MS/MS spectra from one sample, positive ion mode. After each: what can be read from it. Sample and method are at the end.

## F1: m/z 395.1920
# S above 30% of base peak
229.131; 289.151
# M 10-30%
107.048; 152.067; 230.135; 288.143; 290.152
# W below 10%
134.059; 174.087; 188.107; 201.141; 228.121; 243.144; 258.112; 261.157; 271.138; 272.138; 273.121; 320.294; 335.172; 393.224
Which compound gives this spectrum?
Ion C23H27N2O4+, likely [M+H]+ of C23H26N2O4; structure open. This scan alone may not settle the call. Confidence 0.87. Retention time: 5.3 min.
Annotated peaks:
- 289.151 = C16H21N2O3+ (C7H6O lost)
- 273.121 = C15H17N2O3+ (C8H10O lost)
- 188.107 = C12H14NO+
- 134.059 = C8H8NO+
- 107.048 = C7H7O+

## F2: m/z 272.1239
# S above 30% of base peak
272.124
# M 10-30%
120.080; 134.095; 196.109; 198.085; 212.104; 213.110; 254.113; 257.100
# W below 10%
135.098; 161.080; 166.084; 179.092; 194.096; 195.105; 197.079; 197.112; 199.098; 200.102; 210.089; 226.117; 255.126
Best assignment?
Composition C16H18NO3+; not identified further. This scan alone may not settle the call. Retention time: 4.7 min.

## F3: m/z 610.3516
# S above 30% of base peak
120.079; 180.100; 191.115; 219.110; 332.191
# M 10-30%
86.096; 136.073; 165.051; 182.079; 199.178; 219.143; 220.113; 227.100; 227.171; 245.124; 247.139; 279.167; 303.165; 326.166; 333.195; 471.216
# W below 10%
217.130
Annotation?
Ion C33H48N5O6+, likely [M+H]+ of C33H47N5O6; structure open. This scan alone may not settle the call. Confidence 0.85. Retention time: 4.5 min.
Annotated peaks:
- 332.191 = C13H26N5O5+
- 303.165 = C12H23N4O5+
- 247.139 = C9H19N4O4+
- 245.124 = C9H17N4O4+
- 219.143 = C8H19N4O3+
- 180.100 = C10H14NO2+
- 165.051 = C4H9N2O5+
- 86.096 = C5H12N+

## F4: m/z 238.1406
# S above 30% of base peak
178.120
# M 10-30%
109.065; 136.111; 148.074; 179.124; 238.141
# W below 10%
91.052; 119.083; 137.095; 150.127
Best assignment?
Best ion formula, uncertain: C13H20NO3+. This scan alone may not settle the call. Much of the strong signal is not assigned to this ion. Retention time: 5.0 min.

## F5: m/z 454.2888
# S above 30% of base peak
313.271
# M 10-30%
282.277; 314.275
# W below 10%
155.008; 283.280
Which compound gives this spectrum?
Best ion formula, uncertain: C21H45NO7P+. This scan alone may not settle the call. Confidence 0.80. Retention time: 6.4 min.
Annotated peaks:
- 313.271 = C19H37O3+ (C2H8NO4P lost)
- 282.277 = C18H36NO+ (C3H9O6P lost)

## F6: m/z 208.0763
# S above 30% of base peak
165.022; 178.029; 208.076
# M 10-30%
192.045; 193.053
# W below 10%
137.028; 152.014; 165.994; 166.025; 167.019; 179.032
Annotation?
Best ion formula, uncertain: C11H14NOS+. This scan alone may not settle the call. Confidence 0.75. Retention time: 5.1 min.
Annotated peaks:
- 208.076 = precursor
- 192.045 = C10H10NOS+ (CH4 lost)
- 178.029 = C9H8NOS+ (C2H6 lost)

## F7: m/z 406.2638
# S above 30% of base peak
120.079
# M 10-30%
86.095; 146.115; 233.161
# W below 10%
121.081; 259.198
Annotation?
Ion C22H36N3O4+, likely [M+H]+ of C22H35N3O4; structure open. Likely class: Polypeptides. This scan alone may not settle the call. Confidence 0.84. Retention time: 4.4 min.
Annotated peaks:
- 86.095 = C5H12N+

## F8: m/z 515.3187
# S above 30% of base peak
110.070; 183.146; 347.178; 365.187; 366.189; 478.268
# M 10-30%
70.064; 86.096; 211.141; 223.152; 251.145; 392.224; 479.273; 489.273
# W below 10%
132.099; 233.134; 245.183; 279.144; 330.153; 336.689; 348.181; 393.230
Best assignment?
Best ion formula, uncertain: C23H43N6O7+. This spectrum alone may not be enough to confirm it. Confidence 0.55. Retention time: 4.4 min.
Annotated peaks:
- 347.178 = C15H27N2O7+ (C8H16N4 lost)
- 330.153 = C15H24NO7+ (C8H19N5 lost)
- 245.183 = C12H25N2O3+
- 110.070 = C5H8N3+
- 86.096 = C5H12N+
- 70.064 = C4H8N+

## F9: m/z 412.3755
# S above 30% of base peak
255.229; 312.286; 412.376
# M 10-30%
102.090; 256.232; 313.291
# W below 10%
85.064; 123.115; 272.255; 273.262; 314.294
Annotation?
Best ion formula, uncertain: C25H50NO3+. This scan alone may not settle the call. Confidence 0.74. Retention time: 6.7 min.
Structure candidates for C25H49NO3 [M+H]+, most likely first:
- CCCCCCCCCCCCCC(=O)OCCN1C(C)(C)CC(O)CC1(C)C (in silico) 12%
- something else 88%
Annotated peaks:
- 412.376 = precursor
- 312.286 = C19H38NO2+ (C6H12O lost)
- 272.255 = C16H34NO2+ (C9H16O lost)
- 255.229 = C16H31O2+ (C9H19NO lost)
- 123.115 = C9H15+
- 102.090 = C5H12NO+
- 85.064 = C5H9O+

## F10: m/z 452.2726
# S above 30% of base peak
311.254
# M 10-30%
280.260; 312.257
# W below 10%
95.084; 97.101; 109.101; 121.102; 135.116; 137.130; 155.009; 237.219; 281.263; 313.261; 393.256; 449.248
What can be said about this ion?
Ion C21H43NO7P+, likely [M+H]+ of C21H42NO7P; structure open. This scan alone may not settle the call. Confidence 0.72. Retention time: 6.1 min.
Annotated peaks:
- 311.254 = C19H35O3+ (C2H8NO4P lost)
- 280.260 = C18H34NO+ (C3H9O6P lost)
- 155.009 = C3H8O5P+
- 135.116 = C10H15+
- 121.102 = C9H13+
- 109.101 = C8H13+
- 97.101 = C7H13+
- 95.084 = C7H11+

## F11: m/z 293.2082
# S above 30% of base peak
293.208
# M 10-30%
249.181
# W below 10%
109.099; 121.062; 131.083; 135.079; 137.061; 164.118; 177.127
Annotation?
Best ion formula, uncertain: C18H29O3+. This scan alone may not settle the call. Retention time: 6.3 min.

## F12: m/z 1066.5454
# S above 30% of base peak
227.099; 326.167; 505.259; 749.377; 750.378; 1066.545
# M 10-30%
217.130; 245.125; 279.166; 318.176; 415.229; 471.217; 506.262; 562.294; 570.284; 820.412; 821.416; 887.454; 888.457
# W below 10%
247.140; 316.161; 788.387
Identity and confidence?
Best ion formula, uncertain: C56H76N9O12+. Likely class: Carboxylic acids and derivatives. This scan alone may not settle the call. Confidence 0.70. Retention time: 4.8 min.
Annotated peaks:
- 217.130 = C8H17N4O3+

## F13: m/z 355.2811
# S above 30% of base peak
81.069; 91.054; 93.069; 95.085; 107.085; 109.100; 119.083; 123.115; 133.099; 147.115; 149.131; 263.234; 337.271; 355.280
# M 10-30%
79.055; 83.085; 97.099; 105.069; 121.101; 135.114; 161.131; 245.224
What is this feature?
Ion C21H39O4+, likely [M+H]+ of C21H38O4; structure open. Confidence 0.95. Retention time: 6.3 min.
Annotated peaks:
- 355.280 = precursor
- 337.271 = C21H37O3+ (H2O lost)
- 263.234 = C18H31O+ (C3H8O3 lost)
- 245.224 = C18H29+ (C3H10O4 lost)
- 161.131 = C12H17+ (C9H22O4 lost)
- 149.131 = C11H17+
- 147.115 = C11H15+
- 123.115 = C9H15+
- 121.101 = C9H13+
- 119.083 = C9H11+
- 109.100 = C8H13+
- 107.085 = C8H11+
- 105.069 = C8H9+
- 97.099 = C7H13+
- 95.085 = C7H11+
- 93.069 = C7H9+
- 91.054 = C7H7+
- 83.085 = C6H11+
- 81.069 = C6H9+
- 79.055 = C6H7+

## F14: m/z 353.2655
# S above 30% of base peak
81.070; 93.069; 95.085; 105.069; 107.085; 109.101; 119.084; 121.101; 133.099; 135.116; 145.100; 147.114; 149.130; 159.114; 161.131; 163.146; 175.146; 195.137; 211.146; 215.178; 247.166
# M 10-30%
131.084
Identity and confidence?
Best ion formula, uncertain: C21H37O4+. Confidence 0.90. Retention time: 6.0 min.
Annotated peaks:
- 195.137 = C12H19O2+ (C9H18O2 lost)
- 175.146 = C13H19+ (C8H18O4 lost)
- 161.131 = C12H17+ (C9H20O4 lost)
- 145.100 = C11H13+
- 135.116 = C10H15+
- 131.084 = C10H11+
- 121.101 = C9H13+
- 119.084 = C9H11+
- 109.101 = C8H13+
- 107.085 = C8H11+
- 105.069 = C8H9+
- 95.085 = C7H11+
- 93.069 = C7H9+
- 81.070 = C6H9+

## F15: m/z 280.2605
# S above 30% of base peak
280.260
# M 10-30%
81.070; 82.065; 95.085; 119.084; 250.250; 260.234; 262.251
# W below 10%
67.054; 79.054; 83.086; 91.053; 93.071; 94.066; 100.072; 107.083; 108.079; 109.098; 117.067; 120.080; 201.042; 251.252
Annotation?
A weak lead: SPB 18:2;O2, C18H35NO2, [M+H-H2O]+. Confidence 0.51. Retention time: 5.9 min.
Annotated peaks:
- 280.260 = precursor
- 262.251 = C18H32N+ (H2O lost)
- 250.250 = C17H32N+ (CH2O lost)
- 119.084 = C9H11+ (C9H23NO lost)
- 108.079 = C7H10N+ (C11H24O lost)
- 95.085 = C7H11+ (C11H23NO lost)
- 94.066 = C6H8N+ (C12H26O lost)
- 93.071 = C7H9+ (C11H25NO lost)
- 91.053 = C7H7+ (C11H27NO lost)
- 83.086 = C6H11+ (C12H23NO lost)
- 82.065 = C5H8N+ (C13H26O lost)
- 81.070 = C6H9+ (C12H25NO lost)
- 79.054 = C6H7+
- 67.054 = C5H7+

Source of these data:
Organism: Mus musculus
MS platform: impact
This injection: method: C18 RP-UHPLC, Bruker Maxis Impact, positive mode LC-MS/MS
Accession: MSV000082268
